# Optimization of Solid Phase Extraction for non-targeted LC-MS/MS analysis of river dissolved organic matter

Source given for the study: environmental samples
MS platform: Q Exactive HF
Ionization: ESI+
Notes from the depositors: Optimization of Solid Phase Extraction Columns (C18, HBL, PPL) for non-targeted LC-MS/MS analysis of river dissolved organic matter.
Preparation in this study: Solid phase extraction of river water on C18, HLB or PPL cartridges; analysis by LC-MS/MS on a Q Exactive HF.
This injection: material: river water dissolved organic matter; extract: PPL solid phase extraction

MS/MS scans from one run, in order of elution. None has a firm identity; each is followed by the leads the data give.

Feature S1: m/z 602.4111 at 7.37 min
Masse 59.0498, Int. 999 [C3H7O+] | Masse 117.0549, Int. 620 [C5H9O3+] | Masse 103.0393, Int. 568 [C4H7O3+] | Masse 217.2698, Int. 195 | Masse 117.0913, Int. 104 [C6H13O2+] | Masse 74.0970, Int. 83 | Masse 57.0341, Int. 48 [C3H5O+] | Masse 303.3189, Int. 46
Interpretation: C28H60NO12+; most likely C28H56O12 as [M+NH4]+. No structure assigned.
Structure candidates for C28H56O12 [M+NH4]+, most likely first: CCCCOCCOCCOCCOCCOCCOCCOCCOCCOCCOCC(=O)OC(C)(C)C 6%; CCCCCCCOCCOCCOCCOCCOCCOCCOCCOCCOCCOCC(=O)OC 5%; not listed 89%

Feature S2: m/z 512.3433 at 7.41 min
Masse 59.0499, Int. 999 [C3H7O+] | Masse 131.0704, Int. 643 [C6H11O3+] | Masse 103.0757, Int. 171 [C5H11O2+] | Masse 115.0757, Int. 79 [C6H11O2+] | Masse 74.0970, Int. 45
Interpretation: Tentative composition C24H50NO10+.

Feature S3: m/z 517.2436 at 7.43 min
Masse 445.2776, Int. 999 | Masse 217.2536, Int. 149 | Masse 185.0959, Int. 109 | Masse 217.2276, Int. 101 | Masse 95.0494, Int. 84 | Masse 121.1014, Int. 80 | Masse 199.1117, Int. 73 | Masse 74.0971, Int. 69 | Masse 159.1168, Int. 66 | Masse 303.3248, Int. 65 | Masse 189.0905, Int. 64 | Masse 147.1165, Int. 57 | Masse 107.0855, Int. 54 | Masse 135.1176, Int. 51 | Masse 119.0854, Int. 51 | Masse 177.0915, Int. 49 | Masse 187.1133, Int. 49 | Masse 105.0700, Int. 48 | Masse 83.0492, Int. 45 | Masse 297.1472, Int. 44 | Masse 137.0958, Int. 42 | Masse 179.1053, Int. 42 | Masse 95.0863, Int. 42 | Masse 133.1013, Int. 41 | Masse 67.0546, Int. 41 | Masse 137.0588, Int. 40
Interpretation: Small ions: 159.1168 C12H15+, 121.1014 C9H13+, 119.0854 C9H11+, 107.0855 C8H11+, 95.0494 C6H7O+. Formula: undetermined. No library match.

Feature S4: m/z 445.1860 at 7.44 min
Masse 119.0858, Int. 999 [C9H11+] | Masse 149.0591, Int. 140 [C9H9O2+] | Masse 133.0644, Int. 90 [C9H9O+] | Masse 69.0341, Int. 60 [C4H5O+] | Masse 107.0856, Int. 53 [C8H11+]
Interpretation: C24H29O8+; most likely C24H28O8 as [M+H]+. No structure assigned.

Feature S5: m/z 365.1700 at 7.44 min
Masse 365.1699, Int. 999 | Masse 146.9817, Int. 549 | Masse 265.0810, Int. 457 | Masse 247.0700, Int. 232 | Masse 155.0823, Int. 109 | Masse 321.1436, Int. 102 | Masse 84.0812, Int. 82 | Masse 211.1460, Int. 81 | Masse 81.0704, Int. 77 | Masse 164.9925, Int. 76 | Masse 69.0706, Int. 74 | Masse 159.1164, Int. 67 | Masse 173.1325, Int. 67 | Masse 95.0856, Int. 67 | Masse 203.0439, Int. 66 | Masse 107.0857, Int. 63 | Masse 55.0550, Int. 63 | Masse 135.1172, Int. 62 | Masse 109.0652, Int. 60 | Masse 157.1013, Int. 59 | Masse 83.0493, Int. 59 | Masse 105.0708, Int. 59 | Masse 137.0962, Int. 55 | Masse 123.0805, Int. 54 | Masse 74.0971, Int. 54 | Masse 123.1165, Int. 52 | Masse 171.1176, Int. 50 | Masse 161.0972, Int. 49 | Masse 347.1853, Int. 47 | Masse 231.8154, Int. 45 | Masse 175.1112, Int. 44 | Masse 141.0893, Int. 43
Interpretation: Small ions: 173.1325 C13H17+, 157.1013 C12H13+, 137.0962 C9H13O+, 135.1172 C10H15+, 123.0805 C8H11O+, 109.0652 C7H9O+, 107.0857 C8H11+, 95.0856 C7H11+, 84.0812 C5H10N+, 83.0493 C5H7O+, 81.0704 C6H9+. Formula: undetermined. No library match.

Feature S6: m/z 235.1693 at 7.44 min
Masse 235.1662, Int. 999 | Masse 210.0912, Int. 883 | Masse 217.1588, Int. 833 [C15H21O+ (H2O lost)] | Masse 57.0707, Int. 269 [C4H9+ (C11H14O2 lost)] | Masse 189.1632, Int. 264 [C14H21+ (CH2O2 lost)] | Masse 218.0959, Int. 254 | Masse 133.1006, Int. 251 [C10H13+ (C5H10O2 lost)] | Masse 207.0911, Int. 248 | Masse 119.0856, Int. 239 [C9H11+ (C6H12O2 lost)] | Masse 193.0877, Int. 235 | Masse 220.0997, Int. 231 | Masse 147.1170, Int. 224 [C11H15+ (C4H8O2 lost)] | Masse 190.0651, Int. 224 | Masse 180.0807, Int. 208 | Masse 179.1069, Int. 196 [C11H15O2+ (C4H8 lost)] | Masse 107.0855, Int. 187 [C8H11+ (C7H12O2 lost)] | Masse 206.0835, Int. 179 | Masse 161.1326, Int. 172 [C12H17+ (C3H6O2 lost)] | Masse 105.0699, Int. 172 [C8H9+ (C7H14O2 lost)] | Masse 194.0964, Int. 172 | Masse 95.0857, Int. 171 [C7H11+ (C8H12O2 lost)] | Masse 175.1117, Int. 166 [C12H15O+ (C3H8O lost)] | Masse 208.1121, Int. 165 | Masse 221.1021, Int. 162 | Masse 121.1015, Int. 145 [C9H13+ (C6H10O2 lost)] | Masse 81.0703, Int. 140 [C6H9+ (C9H14O2 lost)] | Masse 175.1482, Int. 132 [C13H19+ (C2H4O2 lost)] | Masse 192.0816, Int. 129 | Masse 69.0702, Int. 126 [C5H9+ (C10H14O2 lost)] | Masse 189.1273, Int. 124 [C13H17O+ (C2H6O lost)] | Masse 165.0696, Int. 112 | Masse 109.1015, Int. 108 [C8H13+ (C7H10O2 lost)] | Masse 153.0697, Int. 104 | Masse 178.0788, Int. 101 | Masse 217.0859, Int. 98 | Masse 159.1169, Int. 96 [C12H15+ (C3H8O2 lost)]
Interpretation: Ion formula C15H23O2+; adduct and structure open.

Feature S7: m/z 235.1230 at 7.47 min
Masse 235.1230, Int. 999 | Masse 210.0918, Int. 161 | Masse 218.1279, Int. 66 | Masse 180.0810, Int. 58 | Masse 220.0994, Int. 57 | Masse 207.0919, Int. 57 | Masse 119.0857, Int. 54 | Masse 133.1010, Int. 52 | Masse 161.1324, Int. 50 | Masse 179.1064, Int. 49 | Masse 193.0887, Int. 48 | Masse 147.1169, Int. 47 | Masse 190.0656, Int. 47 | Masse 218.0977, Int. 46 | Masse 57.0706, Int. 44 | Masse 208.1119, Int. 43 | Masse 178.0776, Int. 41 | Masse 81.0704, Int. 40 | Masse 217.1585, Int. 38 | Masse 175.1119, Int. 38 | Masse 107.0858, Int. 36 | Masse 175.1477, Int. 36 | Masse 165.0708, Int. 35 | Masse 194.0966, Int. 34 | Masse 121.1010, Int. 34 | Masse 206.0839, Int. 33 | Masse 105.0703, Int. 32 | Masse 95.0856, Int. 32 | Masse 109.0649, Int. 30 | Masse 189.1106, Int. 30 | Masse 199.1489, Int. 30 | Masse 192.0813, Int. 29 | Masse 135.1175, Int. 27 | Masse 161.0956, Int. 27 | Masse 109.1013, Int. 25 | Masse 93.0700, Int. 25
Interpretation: Precursor loses NH3 to 218.0977, HCN to 208.1119, C2H4 to 207.0919, C2H7N to 190.0656. Small ions: 161.1324 C12H17+, 147.1169 C11H15+, 133.1010 C10H13+, 121.1010 C9H13+, 119.0857 C9H11+, 109.1013 C8H13+, 95.0856 C7H11+, 93.0700 C7H9+, 81.0704 C6H9+. Formula: undetermined. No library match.

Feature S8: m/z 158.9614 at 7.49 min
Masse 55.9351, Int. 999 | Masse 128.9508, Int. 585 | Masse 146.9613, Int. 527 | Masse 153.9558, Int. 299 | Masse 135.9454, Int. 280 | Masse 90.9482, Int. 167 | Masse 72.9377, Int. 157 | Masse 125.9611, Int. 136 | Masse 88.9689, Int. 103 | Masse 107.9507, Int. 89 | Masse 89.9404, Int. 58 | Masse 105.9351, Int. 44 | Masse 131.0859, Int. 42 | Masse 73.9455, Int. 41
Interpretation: Likely inorganic or metal-containing ion.

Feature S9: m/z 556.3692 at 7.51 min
Masse 59.0498, Int. 999 [C3H7O+] | Masse 117.0549, Int. 758 [C5H9O3+] | Masse 89.0603, Int. 112 [C4H9O2+] | Masse 74.0970, Int. 81 | Masse 257.0849, Int. 79 | Masse 115.0756, Int. 71 [C6H11O2+] | Masse 133.0860, Int. 59 [C6H13O3+] | Masse 131.0704, Int. 55 [C6H11O3+] | Masse 165.0912, Int. 53 [C10H13O2+] | Masse 73.0290, Int. 48 [C3H5O2+]
Interpretation: C26H54NO11+; most likely C26H50O11 as [M+NH4]+. No structure assigned.

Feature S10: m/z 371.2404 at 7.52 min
Masse 371.2408, Int. 999 [C18H36NaO6+ (precursor)] | Masse 329.1925, Int. 134 | Masse 91.0579, Int. 50 | Masse 81.0703, Int. 43 [C6H9+] | Masse 95.0860, Int. 35 [C7H11+] | Masse 109.1014, Int. 34 [C8H13+] | Masse 73.0473, Int. 34 | Masse 121.1014, Int. 32 [C9H13+] | Masse 123.0812, Int. 32 [C8H11O+] | Masse 133.1011, Int. 32 [C10H13+] | Masse 107.0857, Int. 31 [C8H11+] | Masse 69.0704, Int. 30 [C5H9+] | Masse 119.0856, Int. 29 [C9H11+] | Masse 237.1246, Int. 29 | Masse 67.0549, Int. 29 [C5H7+] | Masse 105.0702, Int. 27 [C8H9+] | Masse 257.1150, Int. 25 | Masse 69.0341, Int. 25 [C4H5O+]
Interpretation: C18H36NaO6+; most likely C18H36O6 as [M+Na]+. No structure assigned. This ion alone may not settle the call.

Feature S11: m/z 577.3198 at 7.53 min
Masse 577.3194, Int. 999 [C26H50NaO12+ (precursor)] | Masse 505.2980, Int. 942 [C23H46NaO10+ (C3H4O2 lost)] | Masse 447.2939, Int. 525 [C21H44NaO8+ (C5H6O4 lost)] | Masse 519.3126, Int. 111 | Masse 74.0967, Int. 51 | Masse 389.2089, Int. 39 | Masse 331.1709, Int. 39
Interpretation: C26H50NaO12+; most likely C26H50O12 as [M+Na]+. No structure assigned.
Structure candidates for C26H50O12 [M+Na]+, most likely first: CCCCCCC(=O)OCCOCCOCCOCCOCCOCCOCCOCCOCCC(=O)O 10%; CCCCCCCC(=O)OCCOCCOCCOCCOCCOCCOCCOCCOCC(=O)O 3%; not listed 87%

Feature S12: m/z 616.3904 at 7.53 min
Masse 59.0498, Int. 999 [C3H7O+] | Masse 73.0290, Int. 875 [C3H5O2+] | Masse 131.0704, Int. 841 [C6H11O3+] | Masse 117.0548, Int. 286 [C5H9O3+] | Masse 113.0598, Int. 145 [C6H9O2+] | Masse 103.0757, Int. 128 [C5H11O2+] | Masse 74.0970, Int. 101 | Masse 89.0602, Int. 99 [C4H9O2+] | Masse 133.0858, Int. 78 [C6H13O3+] | Masse 57.0343, Int. 62 [C3H5O+] | Masse 103.0392, Int. 44 [C4H7O3+] | Masse 117.0908, Int. 43 [C6H13O2+]
Interpretation: C28H58NO13+; most likely C28H54O13 as [M+NH4]+. No structure assigned.
Structure candidates for C28H54O13 [M+NH4]+, most likely first: CCOC(=O)CCOCCOCCOCCOCCOCCOCCOCCOCCOCCC(=O)OC(C)(C)C 24%; not listed 76%

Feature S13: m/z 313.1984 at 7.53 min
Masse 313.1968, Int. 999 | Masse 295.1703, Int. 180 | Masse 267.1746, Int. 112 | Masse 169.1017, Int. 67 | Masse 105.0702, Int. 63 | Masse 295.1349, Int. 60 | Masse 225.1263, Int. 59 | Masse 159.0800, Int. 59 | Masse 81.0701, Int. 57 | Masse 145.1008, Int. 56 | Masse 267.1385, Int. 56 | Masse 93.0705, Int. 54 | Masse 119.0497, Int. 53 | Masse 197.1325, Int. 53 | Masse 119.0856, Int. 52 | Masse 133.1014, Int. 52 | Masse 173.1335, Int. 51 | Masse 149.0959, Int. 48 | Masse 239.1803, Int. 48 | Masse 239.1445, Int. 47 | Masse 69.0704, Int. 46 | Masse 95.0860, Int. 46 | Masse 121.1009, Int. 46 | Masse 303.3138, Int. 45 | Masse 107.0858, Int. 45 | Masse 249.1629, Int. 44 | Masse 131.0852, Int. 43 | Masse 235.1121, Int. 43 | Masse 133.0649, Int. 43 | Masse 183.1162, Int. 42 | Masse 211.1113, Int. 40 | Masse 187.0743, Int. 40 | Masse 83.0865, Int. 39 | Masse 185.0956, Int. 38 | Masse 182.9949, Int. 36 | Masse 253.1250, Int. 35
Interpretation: Small ions: 169.1017 C13H13+, 133.1014 C10H13+, 121.1009 C9H13+, 119.0856 C9H11+, 107.0858 C8H11+, 105.0702 C8H9+, 95.0860 C7H11+, 81.0701 C6H9+, 69.0704 C5H9+. Formula: undetermined. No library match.

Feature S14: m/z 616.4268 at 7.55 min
Masse 73.0290, Int. 999 [C3H5O2+] | Masse 59.0499, Int. 796 [C3H7O+] | Masse 131.0704, Int. 642 [C6H11O3+] | Masse 117.0550, Int. 370 [C5H9O3+] | Masse 113.0600, Int. 130 [C6H9O2+] | Masse 57.0341, Int. 103 [C3H5O+] | Masse 74.0968, Int. 76 | Masse 89.0604, Int. 52 [C4H9O2+] | Masse 189.1119, Int. 49 [C9H17O4+] | Masse 103.0389, Int. 43 [C4H7O3+]
Interpretation: C29H62NO12+; most likely C29H58O12 as [M+NH4]+. No structure assigned.

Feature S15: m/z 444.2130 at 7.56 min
Masse 234.1122, Int. 999 [C13H16NO3+ from *C(C)(C)c1ccc(OCC2CNC(=O)O2)cc1] | Masse 173.0956, Int. 190 [C12H13O+] | Masse 74.0968, Int. 161 [C4H12N+] | Masse 427.1855, Int. 96 | Masse 56.0501, Int. 58 [C3H6N+] | Masse 161.0963, Int. 55 [C11H13O+] | Masse 135.0800, Int. 48 [C9H11O+]
Interpretation: [M+NH4]+ of C23H26N2O6, probably CC(C)(c1ccc(OCC2CNC(=O)O2)cc1)c1ccc(OCC2CNC(=O)O2)cc1.
Structure candidates for C23H26N2O6 [M+NH4]+, most likely first: CC(C)(c1ccc(OCC2CNC(=O)O2)cc1)c1ccc(OCC2CNC(=O)O2)cc1 71%; not listed 29%

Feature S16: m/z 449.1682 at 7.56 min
Masse 86.0605, Int. 999 [C4H8NO+] | Masse 286.0265, Int. 604 | Masse 449.1663, Int. 186 [C23H26N2NaO6+ (precursor)] | Masse 318.0527, Int. 168 | Masse 258.0314, Int. 91 | Masse 364.0944, Int. 84 | Masse 346.0849, Int. 51
Interpretation: [M+Na]+ of C23H26N2O6; best candidate, uncertain: CC(C)(c1ccc(OCC2CNC(=O)O2)cc1)c1ccc(OCC2CNC(=O)O2)cc1. This ion alone may not settle the call.
